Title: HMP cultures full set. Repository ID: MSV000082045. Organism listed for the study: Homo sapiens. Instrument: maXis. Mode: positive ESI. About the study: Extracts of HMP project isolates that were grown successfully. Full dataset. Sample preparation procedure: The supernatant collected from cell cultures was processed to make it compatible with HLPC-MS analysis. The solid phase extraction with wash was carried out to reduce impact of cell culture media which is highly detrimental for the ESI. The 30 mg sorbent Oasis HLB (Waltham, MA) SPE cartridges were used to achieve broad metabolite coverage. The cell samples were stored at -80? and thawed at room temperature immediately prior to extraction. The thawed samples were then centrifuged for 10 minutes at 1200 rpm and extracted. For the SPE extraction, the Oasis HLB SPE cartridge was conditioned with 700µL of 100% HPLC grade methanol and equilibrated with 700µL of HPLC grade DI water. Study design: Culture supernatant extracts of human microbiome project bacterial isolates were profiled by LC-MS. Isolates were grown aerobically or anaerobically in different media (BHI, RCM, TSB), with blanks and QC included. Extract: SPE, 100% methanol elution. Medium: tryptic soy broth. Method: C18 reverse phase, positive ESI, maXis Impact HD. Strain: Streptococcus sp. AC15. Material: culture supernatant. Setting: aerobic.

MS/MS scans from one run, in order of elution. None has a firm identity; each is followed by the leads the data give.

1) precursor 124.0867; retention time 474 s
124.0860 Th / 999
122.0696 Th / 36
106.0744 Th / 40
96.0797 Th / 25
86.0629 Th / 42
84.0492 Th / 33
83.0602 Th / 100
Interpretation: The ion is C6H10N3+.

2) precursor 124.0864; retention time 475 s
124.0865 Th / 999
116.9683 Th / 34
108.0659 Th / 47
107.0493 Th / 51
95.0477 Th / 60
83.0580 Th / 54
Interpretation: The ion is C6H10N3+.

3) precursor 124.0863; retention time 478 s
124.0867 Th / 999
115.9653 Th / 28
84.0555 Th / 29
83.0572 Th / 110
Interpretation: The ion is C6H10N3+. This scan alone may not settle the call.

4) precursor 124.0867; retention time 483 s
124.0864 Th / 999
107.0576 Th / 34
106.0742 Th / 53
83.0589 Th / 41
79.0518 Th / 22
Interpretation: Ion formula probably C6H10N3+. This scan alone may not settle the call.

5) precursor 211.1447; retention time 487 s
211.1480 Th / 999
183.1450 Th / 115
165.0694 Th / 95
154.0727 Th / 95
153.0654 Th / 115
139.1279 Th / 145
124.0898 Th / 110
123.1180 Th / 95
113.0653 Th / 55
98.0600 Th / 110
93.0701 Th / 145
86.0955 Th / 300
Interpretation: Low-mass fragments fit 93.0701 C7H9+, 86.0955 C5H12N+. Often a marker: 86.0955 (leucine or isoleucine immonium); isomers are possible. Formula: undetermined. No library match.

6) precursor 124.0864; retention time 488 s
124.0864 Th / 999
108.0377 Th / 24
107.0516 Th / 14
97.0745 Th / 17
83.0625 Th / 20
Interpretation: Ion formula probably C6H10N3+.

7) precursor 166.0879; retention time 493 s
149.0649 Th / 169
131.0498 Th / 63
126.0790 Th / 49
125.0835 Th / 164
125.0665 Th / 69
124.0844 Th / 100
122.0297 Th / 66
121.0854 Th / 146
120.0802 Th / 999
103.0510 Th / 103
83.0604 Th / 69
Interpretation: Formula: undetermined. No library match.

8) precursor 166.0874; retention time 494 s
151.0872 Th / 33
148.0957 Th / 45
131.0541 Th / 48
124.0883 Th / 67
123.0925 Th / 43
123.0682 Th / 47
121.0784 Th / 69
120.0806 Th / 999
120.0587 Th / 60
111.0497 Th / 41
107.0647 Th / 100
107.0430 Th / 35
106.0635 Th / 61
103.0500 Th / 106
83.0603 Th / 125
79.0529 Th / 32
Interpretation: Likely Phenylalanine, NC(Cc1ccccc1)C(=O)O (C9H11NO2, [M+H]+). This scan alone may not settle the call.
Possible structures for C9H11NO2 [M+H]+ (probability): Phenylalanine, NC(Cc1ccccc1)C(=O)O (0.86); other (0.14)

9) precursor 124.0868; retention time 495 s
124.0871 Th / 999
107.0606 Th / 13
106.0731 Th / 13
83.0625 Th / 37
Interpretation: The ion is C6H10N3+.

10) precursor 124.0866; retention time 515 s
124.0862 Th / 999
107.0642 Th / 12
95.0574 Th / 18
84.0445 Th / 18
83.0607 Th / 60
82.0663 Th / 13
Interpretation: The ion is C6H10N3+.

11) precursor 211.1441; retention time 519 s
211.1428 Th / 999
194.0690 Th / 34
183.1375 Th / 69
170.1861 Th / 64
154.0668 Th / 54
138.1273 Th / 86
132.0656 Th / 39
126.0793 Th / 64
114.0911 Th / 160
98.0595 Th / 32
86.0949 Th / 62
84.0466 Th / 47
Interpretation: [M+H]+ of C11H18N2O2; a weak lead is Cyclo(proline-leucine), CC(C)CC1NC(=O)C2CCCN2C1=O or something close to it.

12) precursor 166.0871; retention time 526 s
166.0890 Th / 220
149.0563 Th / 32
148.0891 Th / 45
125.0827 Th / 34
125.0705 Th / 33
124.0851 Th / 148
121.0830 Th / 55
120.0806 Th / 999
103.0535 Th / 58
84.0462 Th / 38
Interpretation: [M+H]+ of C9H11NO2; best candidate, uncertain: Phenylalanine, NC(Cc1ccccc1)C(=O)O. This scan alone may not settle the call.
Assigned peaks: 103.0535 C8H7+ loss of CH5NO2
Possible structures for C9H11NO2 [M+H]+ (probability): Phenylalanine, NC(Cc1ccccc1)C(=O)O (0.64); other (0.36)

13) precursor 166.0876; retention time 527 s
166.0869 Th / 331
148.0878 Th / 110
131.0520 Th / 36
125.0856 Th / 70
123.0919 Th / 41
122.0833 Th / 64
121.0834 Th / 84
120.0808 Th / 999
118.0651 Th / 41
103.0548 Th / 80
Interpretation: Likely formula C9H11NO2 ([M+H]+, ion C9H12NO2+). This scan alone may not settle the call.
Assigned peaks: 166.0869 C9H12NO2+ precursor; 118.0651 C8H8N+ loss of CH4O2; 103.0548 C8H7+ loss of CH5NO2
Possible structures (probability): Cinnamic acid, O=C(O)C=Cc1ccccc1 as [M+NH4]+ (0.11); Phenylalanine, NC(Cc1ccccc1)C(=O)O as [M+H]+ (0.03); other (0.86)

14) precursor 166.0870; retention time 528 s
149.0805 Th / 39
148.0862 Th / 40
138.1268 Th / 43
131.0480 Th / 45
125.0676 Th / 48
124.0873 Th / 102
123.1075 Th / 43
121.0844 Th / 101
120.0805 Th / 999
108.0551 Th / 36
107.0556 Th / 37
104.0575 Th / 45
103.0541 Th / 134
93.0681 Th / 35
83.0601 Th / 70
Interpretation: [M+H]+ of C9H11NO2; best candidate, uncertain: Phenylalanine, NC(Cc1ccccc1)C(=O)O. This scan alone may not settle the call.
Assigned peaks: 131.0480 C9H7O+ loss of H2O + NH3; 103.0541 C8H7+ loss of CH5NO2
Possible structures for C9H11NO2 [M+H]+ (probability): Phenylalanine, NC(Cc1ccccc1)C(=O)O (0.60); other (0.40)

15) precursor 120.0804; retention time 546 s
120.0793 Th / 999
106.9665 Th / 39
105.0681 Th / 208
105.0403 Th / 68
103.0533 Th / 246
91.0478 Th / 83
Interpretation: The ion is C8H10N+. This scan alone may not settle the call.

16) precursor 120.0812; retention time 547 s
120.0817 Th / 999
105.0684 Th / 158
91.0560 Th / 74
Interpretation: The ion is C8H10N+. This scan alone may not settle the call.
